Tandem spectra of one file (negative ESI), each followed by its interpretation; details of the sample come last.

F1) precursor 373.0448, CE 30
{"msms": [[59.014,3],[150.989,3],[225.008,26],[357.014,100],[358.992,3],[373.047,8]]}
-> Formula candidates: C12H13N4O8S- (score 0.14, explains 83%). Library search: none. Retention 1.0 min.

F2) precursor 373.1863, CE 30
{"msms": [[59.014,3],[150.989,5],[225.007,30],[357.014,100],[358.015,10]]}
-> Tentative composition C18H29O8-. This ion alone may not settle the call. Much of the strong signal is not assigned to this ion. The spectrum may be mixed. Retention 1.0 min.

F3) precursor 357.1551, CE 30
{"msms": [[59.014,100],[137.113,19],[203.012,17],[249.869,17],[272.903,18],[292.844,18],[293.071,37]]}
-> Tentative composition C17H25O8-. A better scan would help confirm this. The spectrum may be mixed. Retention 1.0 min.

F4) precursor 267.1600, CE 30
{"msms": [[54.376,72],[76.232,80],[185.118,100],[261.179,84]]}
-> The ion is C15H23O4-. A better scan would help confirm this. The spectrum may be mixed. Retention 1.0 min.

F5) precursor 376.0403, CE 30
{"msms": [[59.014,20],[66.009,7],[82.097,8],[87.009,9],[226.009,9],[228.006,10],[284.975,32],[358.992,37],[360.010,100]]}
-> No formula scored well. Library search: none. Retention 1.0 min.

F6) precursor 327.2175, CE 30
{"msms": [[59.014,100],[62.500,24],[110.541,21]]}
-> The ion is C18H31O5-. A better scan would help confirm this. The spectrum may be mixed. Retention 1.0 min.
Peak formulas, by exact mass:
59.014 C2H3O2-

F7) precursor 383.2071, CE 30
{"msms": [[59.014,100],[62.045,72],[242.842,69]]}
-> Tentative composition C20H31O7-. The spectrum may be mixed. Retention 1.0 min.

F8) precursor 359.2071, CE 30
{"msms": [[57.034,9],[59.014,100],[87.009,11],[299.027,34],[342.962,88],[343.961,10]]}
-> Tentative composition C18H31O7-. The spectrum may be mixed. Retention 1.0 min.

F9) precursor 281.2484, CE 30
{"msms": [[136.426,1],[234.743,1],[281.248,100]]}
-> The ion is C18H33O2-. A better scan would help confirm this. Retention 1.0 min.

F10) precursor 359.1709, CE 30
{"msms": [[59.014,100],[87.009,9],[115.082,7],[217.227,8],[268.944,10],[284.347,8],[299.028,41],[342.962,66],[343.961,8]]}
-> The ion is C17H27O8-. A better scan would help confirm this. The spectrum may be mixed. Retention 0.9 min.

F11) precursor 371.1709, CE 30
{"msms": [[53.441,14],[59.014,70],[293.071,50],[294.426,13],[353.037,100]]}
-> The ion is C18H27O8-. This ion alone may not settle the call. Much of the strong signal is not assigned to this ion. The spectrum may be mixed. Retention 1.0 min.

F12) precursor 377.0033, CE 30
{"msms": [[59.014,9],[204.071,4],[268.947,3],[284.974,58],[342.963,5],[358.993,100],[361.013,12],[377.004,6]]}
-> Losses from the precursor: H2O to 358.993. No formula scored well. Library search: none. Retention 1.0 min.

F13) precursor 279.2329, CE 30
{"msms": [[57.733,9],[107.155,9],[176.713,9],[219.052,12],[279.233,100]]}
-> Tentative composition C18H31O2-. This ion alone may not settle the call. The spectrum may be mixed. Retention 1.0 min.

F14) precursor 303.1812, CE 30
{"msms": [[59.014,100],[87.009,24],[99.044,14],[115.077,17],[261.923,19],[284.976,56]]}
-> The ion is C15H27O6-. A better scan would help confirm this. The spectrum may be mixed. Retention 1.0 min.
Peak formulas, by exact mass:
115.077 C6H11O2-
99.044 C5H7O2-
87.009 C3H3O3-
59.014 C2H3O2-

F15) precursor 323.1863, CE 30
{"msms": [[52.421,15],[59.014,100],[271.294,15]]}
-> The ion is C18H27O5-. A better scan would help confirm this. Retention 1.0 min.
Peak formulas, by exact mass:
59.014 C2H3O2-

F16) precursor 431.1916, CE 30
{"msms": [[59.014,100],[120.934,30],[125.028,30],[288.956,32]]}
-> Tentative composition C20H31O10-. The spectrum may be mixed. Retention 1.0 min.
Peak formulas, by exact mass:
59.014 C2H3O2-

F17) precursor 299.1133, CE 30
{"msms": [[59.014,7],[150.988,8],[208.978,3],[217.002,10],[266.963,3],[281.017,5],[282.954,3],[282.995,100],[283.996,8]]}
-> Tentative composition C14H19O7-. This ion alone may not settle the call. The spectrum may be mixed. Retention 0.9 min.

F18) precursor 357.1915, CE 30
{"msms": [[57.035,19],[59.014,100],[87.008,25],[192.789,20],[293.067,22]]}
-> Tentative composition C18H29O7-. The spectrum may be mixed. Retention 1.0 min.
Peak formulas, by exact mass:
87.008 C3H3O3-
59.014 C2H3O2-
57.035 C3H5O-

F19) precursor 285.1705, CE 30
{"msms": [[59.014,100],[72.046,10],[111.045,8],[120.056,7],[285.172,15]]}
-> Ion C15H25O5-, likely [M-H]- of C15H26O5; structure open. The spectrum may be mixed. Retention 1.0 min.
Peak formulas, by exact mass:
285.172 precursor
111.045 C6H7O2-
59.014 C2H3O2-

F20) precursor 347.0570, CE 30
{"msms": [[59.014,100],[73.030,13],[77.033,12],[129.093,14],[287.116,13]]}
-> No formula scored well. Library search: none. The spectrum may be mixed. Retention 0.9 min.

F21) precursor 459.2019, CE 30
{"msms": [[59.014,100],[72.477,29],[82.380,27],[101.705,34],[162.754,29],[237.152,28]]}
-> Tentative composition C25H31O8-. The spectrum may be mixed. Retention 1.0 min.

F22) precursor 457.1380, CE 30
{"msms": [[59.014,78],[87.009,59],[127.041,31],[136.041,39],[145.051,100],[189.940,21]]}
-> No formula scored well. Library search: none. The spectrum may be mixed. Retention 1.0 min.

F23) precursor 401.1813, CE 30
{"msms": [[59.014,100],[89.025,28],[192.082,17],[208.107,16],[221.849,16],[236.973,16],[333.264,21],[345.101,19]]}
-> Tentative composition C19H29O9-. The spectrum may be mixed. Retention 0.9 min.
Peak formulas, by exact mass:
89.025 C3H5O3-
59.014 C2H3O2-

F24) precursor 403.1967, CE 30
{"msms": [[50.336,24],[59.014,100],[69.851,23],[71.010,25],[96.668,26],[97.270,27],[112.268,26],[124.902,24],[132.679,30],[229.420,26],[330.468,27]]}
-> Tentative composition C19H31O9-. Much of the strong signal is not assigned to this ion. Retention 1.0 min.

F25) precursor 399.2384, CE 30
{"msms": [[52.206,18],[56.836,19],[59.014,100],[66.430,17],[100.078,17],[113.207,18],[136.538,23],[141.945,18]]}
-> The ion is C21H35O7-. Much of the strong signal is not assigned to this ion. The spectrum may be mixed. Retention 1.0 min.

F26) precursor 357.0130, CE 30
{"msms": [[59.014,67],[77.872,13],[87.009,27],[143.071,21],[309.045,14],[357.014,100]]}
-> Formula candidates: C10H13O12S- (score 0.25, explains 71%). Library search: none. The spectrum may be mixed. Retention 1.0 min.

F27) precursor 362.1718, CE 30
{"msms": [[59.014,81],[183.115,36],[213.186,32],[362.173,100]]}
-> Tentative composition C18H24N3O5-. Retention 1.0 min.
Peak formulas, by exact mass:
362.173 precursor
183.115 C9H15N2O2-
59.014 C2H3O2-

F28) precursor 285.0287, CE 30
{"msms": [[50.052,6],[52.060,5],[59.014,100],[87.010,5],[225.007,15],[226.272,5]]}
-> No formula scored well. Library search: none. The spectrum may be mixed. Retention 0.9 min.

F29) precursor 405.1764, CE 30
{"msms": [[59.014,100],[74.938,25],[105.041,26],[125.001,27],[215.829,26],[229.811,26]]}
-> Tentative composition C18H29O10-. A better scan would help confirm this. Much of the strong signal is not assigned to this ion. The spectrum may be mixed. Retention 1.0 min.

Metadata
Organism: Caenorhabditis elegans
Mass spectrometer: Thermo Orbitrap ID-X Tribrid
Preparation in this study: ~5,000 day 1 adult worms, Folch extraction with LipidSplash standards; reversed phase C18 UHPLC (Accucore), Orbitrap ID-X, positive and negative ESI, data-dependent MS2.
This injection: genotype: wild type; material: whole worms (day 1 adults); method: negative mode lipidomics, C18; time: day 1 adult; medium: NGM plates with OP50, 51 mM NaCl
Study: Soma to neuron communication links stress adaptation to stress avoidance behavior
